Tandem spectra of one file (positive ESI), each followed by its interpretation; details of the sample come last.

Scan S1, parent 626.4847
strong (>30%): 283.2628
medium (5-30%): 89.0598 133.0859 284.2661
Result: [M+NH4]+ of C32H64O10; probably CCCCCCCCCCCCCCCC(=O)OCCOCCOCCOCCOCCOCCOCCOCCO or a near isomer. Estimated probability 0.78. Retention 5.3 min.
Ranked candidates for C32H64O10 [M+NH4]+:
  CCCCCCCCCCCCCCCC(=O)OCCOCCOCCOCCOCCOCCOCCOCCO (0.78)
  none of these (0.22)
Peaks:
  283.2628 C18H35O2+
  133.0859 C6H13O3+
  89.0598 C4H9O2+

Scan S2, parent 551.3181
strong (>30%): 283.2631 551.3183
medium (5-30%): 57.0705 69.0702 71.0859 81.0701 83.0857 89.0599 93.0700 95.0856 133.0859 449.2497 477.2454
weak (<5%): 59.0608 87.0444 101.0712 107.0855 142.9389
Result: C28H48NaO9+; most likely C28H48O9 as [M+Na]+. No structure assigned. Estimated probability 0.71. Retention 5.2 min.
Peaks:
  551.3183 precursor
  477.2454 C24H38NaO8+
  449.2497 C23H38NaO7+
  283.2631 C18H35O2+
  133.0859 C6H13O3+
  107.0855 C8H11+
  95.0856 C7H11+
  93.0700 C7H9+
  89.0599 C4H9O2+
  87.0444 C4H7O2+
  83.0857 C6H11+
  81.0701 C6H9+
  71.0859 C5H11+
  69.0702 C5H9+
  57.0705 C4H9+

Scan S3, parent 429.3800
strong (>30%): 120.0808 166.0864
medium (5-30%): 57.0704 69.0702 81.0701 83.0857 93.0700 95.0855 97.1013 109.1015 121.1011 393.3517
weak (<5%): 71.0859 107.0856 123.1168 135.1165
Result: Small ions: 120.0808 C8H10N+, 109.1015 C8H13+, 97.1013 C7H13+, 95.0855 C7H11+, 93.0700 C7H9+, 83.0857 C6H11+, 81.0701 C6H9+, 69.0702 C5H9+, 57.0704 C4H9+. Possible markers: 120.0808 (phenylalanine immonium). Tentative formulas, best first: C23H49N4O3+, score 0.14. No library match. Retention 5.3 min.

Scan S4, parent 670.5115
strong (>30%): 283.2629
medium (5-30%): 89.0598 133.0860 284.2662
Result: [M+NH4]+ of C34H68O11; probably CCCCCCCCCCCCCCCC(=O)OCCOCCOCCOCCOCCOCCOCCOCCOCCO or a near isomer. Estimated probability 0.74. Retention 5.2 min.
Ranked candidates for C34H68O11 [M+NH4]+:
  CCCCCCCCCCCCCCCC(=O)OCCOCCOCCOCCOCCOCCOCCOCCOCCO (0.74)
  none of these (0.26)
Peaks:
  283.2629 C18H35O2+
  133.0860 C6H13O3+
  89.0598 C4H9O2+

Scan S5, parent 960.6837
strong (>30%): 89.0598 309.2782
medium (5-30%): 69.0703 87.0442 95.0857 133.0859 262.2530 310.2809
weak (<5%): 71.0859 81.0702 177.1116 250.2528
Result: Small ions: 95.0857 C7H11+, 89.0598 C4H9O2+, 87.0442 C4H7O2+, 69.0703 C5H9+. Possible markers: 89.0598 (polyethylene glycol unit). No confident formula. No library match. Retention 5.2 min.

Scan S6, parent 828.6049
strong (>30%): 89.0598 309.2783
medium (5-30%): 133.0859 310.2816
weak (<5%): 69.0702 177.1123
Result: [M+NH4]+ of C42H82O14; a weak lead is CCCCCCCCC=CCCCCCCCC(=O)OCCOCCOCCOCCOCCOCCOCCOCCOCCOCCOCCOCCO or something close to it. Estimated probability 0.69. Retention 5.3 min.
Ranked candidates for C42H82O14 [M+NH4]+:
  CCCCCCCCC=CCCCCCCCC(=O)OCCOCCOCCOCCOCCOCCOCCOCCOCCOCCOCCOCCO (0.69)
  none of these (0.31)
Peaks:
  309.2783 C20H37O2+
  177.1123 C8H17O4+
  133.0859 C6H13O3+
  89.0598 C4H9O2+
  69.0702 C5H9+

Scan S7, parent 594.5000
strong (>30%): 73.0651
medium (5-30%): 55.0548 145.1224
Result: Small ions: 73.0651 C4H9O+, 55.0548 C4H7+. Tentative formulas, best first: C38H64N3O2+, score 0.12. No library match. Retention 5.2 min.

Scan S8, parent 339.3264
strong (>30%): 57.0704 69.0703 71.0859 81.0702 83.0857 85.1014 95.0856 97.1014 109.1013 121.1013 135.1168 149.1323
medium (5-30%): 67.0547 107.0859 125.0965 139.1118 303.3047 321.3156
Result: [M+H-H2O]+ of C22H44O3; a weak lead is 8-hydroxydocosanoic acid, CCCCCCCCCCCCCCC(O)CCCCCCC(=O)O or something close to it. Estimated probability 0.51. Retention 5.2 min.
Peaks:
  321.3156 C22H41O+
  303.3047 C22H39+
  149.1323 C11H17+
  139.1118 C9H15O+
  135.1168 C10H15+
  125.0965 C8H13O+
  109.1013 C8H13+
  107.0859 C8H11+
  97.1014 C7H13+
  95.0856 C7H11+
  85.1014 C6H13+
  83.0857 C6H11+
  81.0702 C6H9+
  71.0859 C5H11+
  69.0703 C5H9+
  67.0547 C5H7+
  57.0704 C4H9+

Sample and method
Sample origin: Homo sapiens
Acquired on: Q Exactive
Method: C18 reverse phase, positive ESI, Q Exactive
Material: feces
Time: day 7
Extract: ethanol-water (9:1)
MassIVE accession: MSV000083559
